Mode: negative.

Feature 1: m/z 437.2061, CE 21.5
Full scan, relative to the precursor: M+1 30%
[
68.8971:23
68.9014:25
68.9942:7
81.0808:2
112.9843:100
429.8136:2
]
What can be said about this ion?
Ion formula probably C23H30N2NaO5-. Another ion of the same compound would help confirm this. tR 25.6 min.

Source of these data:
Sample origin: Solanum lycopersicum
MS platform: Thermo Q Exactive Plus Orbitrap
Method: C30 reversed phase, negative mode
Strain: Moneymaker
Material: roots
Extract: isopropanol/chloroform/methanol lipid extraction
Treatment: control (no waterlogging)
Data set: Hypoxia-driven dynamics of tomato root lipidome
